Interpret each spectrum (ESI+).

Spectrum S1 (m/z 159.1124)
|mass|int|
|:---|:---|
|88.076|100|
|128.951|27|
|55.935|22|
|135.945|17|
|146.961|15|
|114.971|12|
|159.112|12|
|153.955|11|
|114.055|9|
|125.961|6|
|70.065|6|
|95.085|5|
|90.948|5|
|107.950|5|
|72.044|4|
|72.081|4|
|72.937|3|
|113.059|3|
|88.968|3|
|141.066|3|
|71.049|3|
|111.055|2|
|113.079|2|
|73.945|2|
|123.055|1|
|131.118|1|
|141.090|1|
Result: Likely N-ethylmorpholine-4-carboxamide, CCNC(=O)N1CCOCC1 (C7H14N2O2, [M+H]+). Elutes at 2.9 min.

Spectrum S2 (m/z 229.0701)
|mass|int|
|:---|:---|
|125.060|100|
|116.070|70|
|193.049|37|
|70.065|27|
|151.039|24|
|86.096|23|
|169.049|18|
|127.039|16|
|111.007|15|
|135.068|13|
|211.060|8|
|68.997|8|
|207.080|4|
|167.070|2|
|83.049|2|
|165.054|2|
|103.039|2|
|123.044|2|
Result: Mass differences fit 2 H2O to 193.049, C2H4O2 to 169.049. Fragments with one fitting formula: 169.049 C8H9O4+, 127.039 C6H7O3+, 125.060 C7H9O2+, 111.007 C5H3O3+, 70.065 C4H8N+. No confident formula. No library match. Elutes at 3.2 min.

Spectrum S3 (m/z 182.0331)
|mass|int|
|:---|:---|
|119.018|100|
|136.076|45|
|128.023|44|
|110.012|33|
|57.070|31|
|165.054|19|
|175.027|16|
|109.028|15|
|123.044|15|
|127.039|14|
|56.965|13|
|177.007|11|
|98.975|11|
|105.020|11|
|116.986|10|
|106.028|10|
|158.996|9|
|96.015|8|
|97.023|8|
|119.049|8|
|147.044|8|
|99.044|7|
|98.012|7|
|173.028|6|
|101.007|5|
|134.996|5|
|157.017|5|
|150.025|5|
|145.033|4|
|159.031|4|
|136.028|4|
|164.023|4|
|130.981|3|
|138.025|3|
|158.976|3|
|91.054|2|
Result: Fragments with one fitting formula: 109.028 C6H5O2+. No confident formula. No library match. Elutes at 1.5 min.

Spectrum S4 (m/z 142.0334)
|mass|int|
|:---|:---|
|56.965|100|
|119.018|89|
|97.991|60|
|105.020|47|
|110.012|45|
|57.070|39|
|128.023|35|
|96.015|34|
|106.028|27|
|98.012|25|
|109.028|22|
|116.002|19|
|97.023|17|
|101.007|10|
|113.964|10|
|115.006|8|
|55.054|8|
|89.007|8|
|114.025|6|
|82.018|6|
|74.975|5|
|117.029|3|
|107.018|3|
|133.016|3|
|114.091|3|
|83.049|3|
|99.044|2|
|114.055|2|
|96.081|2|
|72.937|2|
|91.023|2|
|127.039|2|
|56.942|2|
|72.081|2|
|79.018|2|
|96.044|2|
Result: Fragments with one fitting formula: 55.054 C4H7+. No confident formula. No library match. Elutes at 1.5 min.

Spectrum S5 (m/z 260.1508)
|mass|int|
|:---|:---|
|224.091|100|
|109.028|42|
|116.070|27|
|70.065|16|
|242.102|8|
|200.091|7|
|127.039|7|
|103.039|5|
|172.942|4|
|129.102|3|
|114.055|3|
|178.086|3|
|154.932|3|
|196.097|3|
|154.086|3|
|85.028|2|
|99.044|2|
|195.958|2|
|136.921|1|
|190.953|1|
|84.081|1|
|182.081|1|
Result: Fragments with one fitting formula: 127.039 C6H7O3+, 116.070 C5H10NO2+, 70.065 C4H8N+. No confident formula. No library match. Elutes at 3.2 min.

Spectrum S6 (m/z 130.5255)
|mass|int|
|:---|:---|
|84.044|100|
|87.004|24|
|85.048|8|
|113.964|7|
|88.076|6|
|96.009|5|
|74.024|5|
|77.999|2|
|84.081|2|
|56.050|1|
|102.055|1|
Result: No confident formula. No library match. Elutes at 1.5 min.

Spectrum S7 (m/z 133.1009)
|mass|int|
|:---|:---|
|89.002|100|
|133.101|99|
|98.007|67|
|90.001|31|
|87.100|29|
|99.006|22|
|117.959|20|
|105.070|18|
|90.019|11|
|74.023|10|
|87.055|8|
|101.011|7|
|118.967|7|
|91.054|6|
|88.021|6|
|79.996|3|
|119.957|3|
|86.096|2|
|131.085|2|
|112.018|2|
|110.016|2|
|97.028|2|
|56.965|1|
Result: Composition C10H13+; not identified further. May be an in-source fragment. Much of the strong signal is not assigned to this ion. Elutes at 5.3 min.

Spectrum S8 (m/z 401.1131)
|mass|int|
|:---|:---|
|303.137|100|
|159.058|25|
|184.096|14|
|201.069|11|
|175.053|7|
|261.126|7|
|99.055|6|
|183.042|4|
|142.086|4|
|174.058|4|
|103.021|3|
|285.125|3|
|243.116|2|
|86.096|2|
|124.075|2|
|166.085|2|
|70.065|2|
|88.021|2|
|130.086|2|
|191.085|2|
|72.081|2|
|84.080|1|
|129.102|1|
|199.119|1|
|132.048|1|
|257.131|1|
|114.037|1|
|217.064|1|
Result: [M+H]+ of C13H25N2O8PS; best candidate, uncertain: S-acetylphosphopantotheine, CC(=O)SCCNC(=O)CCNC(=O)C(O)C(C)(C)COP(=O)(O)O. (p = 0.70). Elutes at 3.4 min.
Ranked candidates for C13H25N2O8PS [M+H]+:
  S-acetylphosphopantotheine, CC(=O)SCCNC(=O)CCNC(=O)C(O)C(C)(C)COP(=O)(O)O (0.70)
  something else (0.30)
Peak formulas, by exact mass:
  99.055 C4H7N2O+
  142.086 C7H12NO2+
  159.058 C6H11N2OS+
  175.053 C6H11N2O2S+
  183.042 C5H12O5P+
  184.096 C9H14NO3+
  201.069 C8H13N2O2S+
  261.126 C11H21N2O3S+ (C2H5O5P lost)
  303.137 C13H23N2O4S+ (H3PO4 lost)

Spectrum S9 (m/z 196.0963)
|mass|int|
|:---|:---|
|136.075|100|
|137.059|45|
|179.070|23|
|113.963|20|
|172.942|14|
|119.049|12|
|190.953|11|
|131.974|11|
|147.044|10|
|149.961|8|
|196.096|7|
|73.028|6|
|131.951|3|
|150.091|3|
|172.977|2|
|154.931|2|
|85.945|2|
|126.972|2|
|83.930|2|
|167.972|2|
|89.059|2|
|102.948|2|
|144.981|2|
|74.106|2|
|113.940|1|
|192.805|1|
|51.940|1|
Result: [M+H]+ of C10H13NO3; best candidate, uncertain: Tyrosine methyl ester, COC(=O)C(N)Cc1ccc(O)cc1. Likely class: Carboxylic acids and derivatives. (p = 0.55). Elutes at 2.7 min.
Ranked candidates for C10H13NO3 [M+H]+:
  Tyrosine methyl ester, COC(=O)C(N)Cc1ccc(O)cc1 (0.55)
  methyl 2-amino-3-(2-hydroxyphenyl)propanoate, COC(=O)C(N)Cc1ccccc1O (0.03)
  something else (0.42)
Peak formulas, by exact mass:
  73.028 C3H5O2+ (C7H9NO lost)
  119.049 C8H7O+ (C2H7NO2 lost)
  136.075 C8H10NO+ (C2H4O2 lost)
  137.059 C8H9O2+ (C2H5NO lost)
  147.044 C9H7O2+ (CH7NO lost)
  179.070 C10H11O3+ (NH3 lost)
  196.096 C10H14NO3+ precursor

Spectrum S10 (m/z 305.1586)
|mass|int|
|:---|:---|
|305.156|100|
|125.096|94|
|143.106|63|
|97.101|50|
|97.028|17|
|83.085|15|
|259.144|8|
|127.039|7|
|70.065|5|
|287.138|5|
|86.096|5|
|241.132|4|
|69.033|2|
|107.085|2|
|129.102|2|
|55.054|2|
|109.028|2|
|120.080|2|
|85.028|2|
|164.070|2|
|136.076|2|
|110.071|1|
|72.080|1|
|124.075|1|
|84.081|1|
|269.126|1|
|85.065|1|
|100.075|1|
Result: Mass differences fit C6H10O5 to 143.106, C6H12O6 to 125.096. Tentative formulas, best first: C14H25O7+ (score 0.62, explains 72%). If right, neutral C14H24O7, [M+H]+. Assuming C14H25O7+: fragment formulas: 143.106 C8H15O2+, 127.039 C6H7O3+, 125.096 C8H13O+, 97.101 C7H13+, 97.028 C5H5O2+, 83.085 C6H11+. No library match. Elutes at 3.4 min.

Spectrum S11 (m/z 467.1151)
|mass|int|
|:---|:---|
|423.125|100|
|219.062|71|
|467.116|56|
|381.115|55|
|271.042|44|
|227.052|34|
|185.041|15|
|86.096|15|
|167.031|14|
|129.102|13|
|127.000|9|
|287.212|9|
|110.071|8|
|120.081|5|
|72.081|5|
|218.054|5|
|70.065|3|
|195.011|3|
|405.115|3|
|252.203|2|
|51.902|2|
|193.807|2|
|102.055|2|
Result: Mass differences fit CO2 to 423.125, C3H2O3 to 381.115. Fragments with one fitting formula: 129.102 C6H13N2O+, 120.081 C8H10N+, 110.071 C5H8N3+, 86.096 C5H12N+, 72.081 C4H10N+. No confident formula. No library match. Elutes at 4.5 min.

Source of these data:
Species: Nicotiana benthamiana
Mass spectrometer: Q Exactive
Preparation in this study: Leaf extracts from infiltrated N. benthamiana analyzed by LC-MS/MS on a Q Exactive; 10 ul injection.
Genotype: expressing PmCHS
Treatment: no labeled substrate
Material: leaf
Dataset: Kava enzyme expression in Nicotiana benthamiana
